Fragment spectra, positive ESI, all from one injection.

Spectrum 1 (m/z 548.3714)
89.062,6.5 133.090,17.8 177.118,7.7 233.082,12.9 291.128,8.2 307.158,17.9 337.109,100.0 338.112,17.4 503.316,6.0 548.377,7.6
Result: Ion formula probably C24H54NO12+. This scan alone may not settle the call. Some main peaks are unassigned, so the spectrum may be mixed. Retention 196 s.

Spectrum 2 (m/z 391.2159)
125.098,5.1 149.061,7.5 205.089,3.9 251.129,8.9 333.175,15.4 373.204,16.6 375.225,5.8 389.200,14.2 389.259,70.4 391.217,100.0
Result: Ion formula probably C22H31O6+. This scan alone may not settle the call. Retention 250 s.

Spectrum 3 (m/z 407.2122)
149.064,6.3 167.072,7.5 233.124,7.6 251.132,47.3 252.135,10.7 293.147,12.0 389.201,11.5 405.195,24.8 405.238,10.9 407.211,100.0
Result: Ion formula probably C22H31O7+. This scan alone may not settle the call. Retention 248 s.

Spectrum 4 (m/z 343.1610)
79.057,7.4(C3H8FO+) 105.037,100.0(C4H6FO2+) 106.040,14.5 109.104,8.4 119.090,10.4 137.101,7.2 149.064,7.4 163.080,87.7 164.083,14.9 181.053,24.3
Result: Ion formula probably C18H20FN4O2+. This scan alone may not settle the call. Retention 252 s.

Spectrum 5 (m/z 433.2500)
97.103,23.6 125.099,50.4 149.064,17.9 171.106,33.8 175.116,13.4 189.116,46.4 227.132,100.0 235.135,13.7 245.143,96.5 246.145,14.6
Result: Low-mass fragments fit 97.103 C7H13+. Formula: undetermined. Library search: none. Retention 290 s.

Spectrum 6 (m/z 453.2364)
435.225,61.3(C19H32N4NaO6+ (loss of H2O)) 436.229,11.1 437.232,2.9 451.218,8.1 453.236,100.0(precursor)
Result: Ion C19H34N4NaO7+, likely [M+Na]+ of C19H34N4O7; structure open. This ion alone may not settle the call. Retention 173 s.

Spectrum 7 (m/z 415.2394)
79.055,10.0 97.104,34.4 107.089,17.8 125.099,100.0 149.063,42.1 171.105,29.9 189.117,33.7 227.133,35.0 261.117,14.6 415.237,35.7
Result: Low-mass fragments fit 79.055 C6H7+. Formula: undetermined. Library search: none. Retention 289 s.

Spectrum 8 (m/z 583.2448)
143.087,15.0(C11H11+) 201.132,21.2 343.157,10.1 403.176,19.5(C22H27O7+ (loss of C6H12O6)) 463.199,42.8(C24H31O9+ (loss of C4H8O4)) 464.205,13.4 523.222,63.9(C26H35O11+ (loss of C2H4O2)) 524.226,14.4 581.372,9.0 583.244,100.0(precursor)
Result: Ion formula probably C28H39O13+. This scan alone may not settle the call. Retention 303 s.

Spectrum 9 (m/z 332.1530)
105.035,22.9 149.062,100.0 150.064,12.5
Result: The ion is C18H22NO5+. This scan alone may not settle the call. Some main peaks are unassigned, so the spectrum may be mixed. Retention 95 s.

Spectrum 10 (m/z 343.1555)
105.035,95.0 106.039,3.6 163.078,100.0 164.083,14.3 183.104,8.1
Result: Tentatively Di(propylene glycol) dibenzoate, CC(COCC(C)OC(=O)c1ccccc1)OC(=O)c1ccccc1 (C20H22O5, [M+H]+). Retention 72 s.

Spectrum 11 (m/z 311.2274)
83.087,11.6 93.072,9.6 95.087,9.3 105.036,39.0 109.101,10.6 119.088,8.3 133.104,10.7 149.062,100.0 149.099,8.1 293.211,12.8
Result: Low-mass fragments fit 95.087 C7H11+, 83.087 C6H11+. Formula: undetermined. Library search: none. Retention 298 s.

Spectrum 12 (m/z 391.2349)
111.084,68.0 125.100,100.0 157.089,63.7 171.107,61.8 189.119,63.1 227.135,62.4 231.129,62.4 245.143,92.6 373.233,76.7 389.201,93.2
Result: Ion formula probably C19H35O8+. This scan alone may not settle the call. Some main peaks are unassigned, so the spectrum may be mixed. Retention 266 s.

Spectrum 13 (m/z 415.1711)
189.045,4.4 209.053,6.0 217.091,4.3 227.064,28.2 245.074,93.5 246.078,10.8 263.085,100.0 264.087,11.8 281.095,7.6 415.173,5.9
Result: Candidate ion formulas, none certain: C22H27N2O4S+ (score 0.13, explains 100%). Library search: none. Retention 213 s.

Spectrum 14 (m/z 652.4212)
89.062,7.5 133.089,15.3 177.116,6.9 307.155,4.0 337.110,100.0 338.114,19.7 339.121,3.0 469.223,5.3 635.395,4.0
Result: Candidate ion formulas, none certain: C39H58NO7+ (score 0.22, explains 91%). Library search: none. Retention 210 s.

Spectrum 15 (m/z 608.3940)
89.062,15.0 133.089,41.2 177.116,14.5 267.162,100.0(C15H23O4+) 268.164,10.5 291.126,4.4 337.110,5.7 365.142,14.4 591.366,9.9(C26H55O14+ (loss of NH3)) 608.391,4.7(precursor)
Result: Ion formula probably C26H58NO14+. Retention 205 s.

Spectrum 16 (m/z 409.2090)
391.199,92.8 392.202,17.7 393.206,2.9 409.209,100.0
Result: Neutral losses: H2O to 391.199. Candidate ion formulas, none certain: C18H33O10+ (score 0.74, explains 75%). If right, neutral C18H32O10, [M+H]+. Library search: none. Retention 162 s.

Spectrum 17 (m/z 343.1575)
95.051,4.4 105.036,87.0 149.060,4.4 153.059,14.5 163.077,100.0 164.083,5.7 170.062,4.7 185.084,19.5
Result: The ion is C20H23O5+. This scan alone may not settle the call. Some main peaks are unassigned, so the spectrum may be mixed. Retention 134 s.

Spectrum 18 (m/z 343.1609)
95.050,5.6 105.036,100.0(C4H6FO2+) 109.104,7.1 123.085,12.4 125.101,6.3 127.112,6.3(C8H15O+) 135.084,7.6 149.099,10.4(C7H14FO2+ (loss of C11H6N4)) 155.108,5.7(C9H15O2+ (loss of C9H5FN4)) 163.080,99.4
Result: Ion formula probably C18H20FN4O2+. This scan alone may not settle the call. Retention 261 s.

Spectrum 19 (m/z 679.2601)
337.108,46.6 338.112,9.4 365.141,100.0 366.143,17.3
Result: Candidate ion formulas, none certain: C33H43O15+ (score 0.44, explains 100%). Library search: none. Retention 177 s.

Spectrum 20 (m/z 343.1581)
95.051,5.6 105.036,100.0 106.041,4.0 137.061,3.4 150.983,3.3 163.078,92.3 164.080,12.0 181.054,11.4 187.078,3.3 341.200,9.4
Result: Ion formula probably C20H23O5+. This scan alone may not settle the call. Some main peaks are unassigned, so the spectrum may be mixed. Retention 177 s.

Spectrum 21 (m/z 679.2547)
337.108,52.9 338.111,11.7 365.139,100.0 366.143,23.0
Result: Candidate ion formulas, none certain: C40H39O10+ (score 0.20, explains 93%); C33H43O15+ (score 0.14, explains 96%). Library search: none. Retention 111 s.

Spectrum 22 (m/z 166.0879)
77.038,4.6(C6H5+ (loss of C3H7NO2)) 91.055,12.9(C7H7+ (loss of C2H5NO2)) 93.069,10.5(C7H9+ (loss of C2H3NO2)) 103.031,4.6 103.056,73.1(C8H7+ (loss of CH5NO2)) 104.058,4.8 105.046,16.1 120.082,100.0(C8H10N+ (loss of CH2O2)) 121.085,13.1 122.098,5.6(C8H12N+ (loss of CO2))
Result: Tentatively Phenylalanine, NC(Cc1ccccc1)C(=O)O (C9H11NO2, [M+H]+). This scan alone may not settle the call. Retention 32 s.
Candidates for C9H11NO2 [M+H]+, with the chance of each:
0.51 Phenylalanine, NC(Cc1ccccc1)C(=O)O
0.49 other

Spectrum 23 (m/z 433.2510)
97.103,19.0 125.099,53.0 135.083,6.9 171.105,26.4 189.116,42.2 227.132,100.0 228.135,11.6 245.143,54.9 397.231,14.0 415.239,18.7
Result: Neutral losses: H2O to 415.239, 2 H2O to 397.231. Formula: undetermined. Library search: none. Retention 292 s.

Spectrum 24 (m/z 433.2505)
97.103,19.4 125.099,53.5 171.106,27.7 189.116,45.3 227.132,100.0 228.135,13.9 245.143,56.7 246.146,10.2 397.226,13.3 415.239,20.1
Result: Neutral losses: H2O to 415.239, 2 H2O to 397.226. Formula: undetermined. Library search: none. Retention 294 s.

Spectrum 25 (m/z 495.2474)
151.042,3.8 181.052,3.9 251.129,7.6(C14H19O4+) 265.116,5.0 265.144,6.5 267.161,31.6(C15H23O4+) 268.166,5.1 437.241,14.5 493.270,13.3 495.248,100.0
Result: Ion formula probably C20H40NaO12+. This scan alone may not settle the call. Retention 191 s.

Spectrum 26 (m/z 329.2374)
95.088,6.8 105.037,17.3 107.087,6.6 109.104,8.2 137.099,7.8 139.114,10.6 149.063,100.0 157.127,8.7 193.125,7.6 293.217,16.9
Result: Neutral losses: 2 H2O to 293.217. Low-mass fragments fit 107.087 C8H11+. Formula: undetermined. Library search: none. Retention 297 s.

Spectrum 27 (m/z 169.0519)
69.000,6.9 81.036,4.9 84.962,7.8 111.010,100.0(C5H3O3+ (loss of C3H6O)) 124.018,8.4 126.033,40.5 141.056,27.5(C7H9O3+ (loss of CO)) 142.061,7.0
Result: Ion formula probably C8H9O4+. This scan alone may not settle the call. Retention 102 s.
Candidates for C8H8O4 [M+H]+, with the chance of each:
0.30 2,6-Dimethoxyquinone, COC1=CC(=O)C=C(OC)C1=O
0.10 2,5-Dimethoxy-1,4-benzoquinone, COC1=CC(=O)C(OC)=CC1=O
0.04 4,5-dimethoxycyclohexa-3,5-diene-1,2-dione, COC1=CC(=O)C(=O)C=C1OC
0.03 3,5-dimethoxycyclohexa-3,5-diene-1,2-dione, COC1=CC(=O)C(=O)C(OC)=C1
0.53 other

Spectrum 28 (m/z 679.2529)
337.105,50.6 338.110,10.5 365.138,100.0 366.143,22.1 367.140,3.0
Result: Candidate ion formulas, none certain: C33H43O15+ (score 0.09, explains 100%). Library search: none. Retention 46 s.

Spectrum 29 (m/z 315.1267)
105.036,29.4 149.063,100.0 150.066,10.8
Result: Ion formula probably C18H19O5+. This ion alone may not settle the call. Some main peaks are unassigned, so the spectrum may be mixed. Retention 165 s.

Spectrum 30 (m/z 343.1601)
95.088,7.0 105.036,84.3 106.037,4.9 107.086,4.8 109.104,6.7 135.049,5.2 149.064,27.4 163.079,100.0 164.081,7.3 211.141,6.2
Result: Ion formula probably C20H24ClN2O+. This scan alone may not settle the call. Some main peaks are unassigned, so the spectrum may be mixed. Retention 302 s.

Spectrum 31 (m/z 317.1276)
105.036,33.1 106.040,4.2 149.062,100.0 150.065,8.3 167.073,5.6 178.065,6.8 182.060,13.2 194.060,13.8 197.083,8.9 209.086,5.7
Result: Ion formula probably C18H19O5+. What was isolated is the M+2 isotope of that ion. Retention 153 s.

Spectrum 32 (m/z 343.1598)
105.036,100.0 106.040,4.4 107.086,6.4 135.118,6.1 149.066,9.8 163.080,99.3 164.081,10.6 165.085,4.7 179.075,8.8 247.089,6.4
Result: Ion formula probably C20H24ClN2O+. This scan alone may not settle the call. Some main peaks are unassigned, so the spectrum may be mixed. Retention 304 s.

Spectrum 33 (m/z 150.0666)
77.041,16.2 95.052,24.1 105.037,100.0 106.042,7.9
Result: Ion C7H8N3O+, likely [M+H]+ of C7H7N3O; structure open. Some main peaks are unassigned, so the spectrum may be mixed. Retention 221 s.

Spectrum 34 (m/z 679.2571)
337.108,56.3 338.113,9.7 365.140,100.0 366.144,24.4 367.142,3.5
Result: Candidate ion formulas, none certain: C33H43O15+ (score 0.33, explains 100%); C31H44NaO15+ (score 0.08, explains 100%). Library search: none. Retention 142 s.

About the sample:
Source: Homo sapiens
Instrument: maXis
Preparation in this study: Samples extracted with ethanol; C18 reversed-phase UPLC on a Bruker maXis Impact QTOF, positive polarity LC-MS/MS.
Clinical group: healthy late preterm infant
Material: skin swab
Method: C18 RP-UPLC maXis Impact positive mode
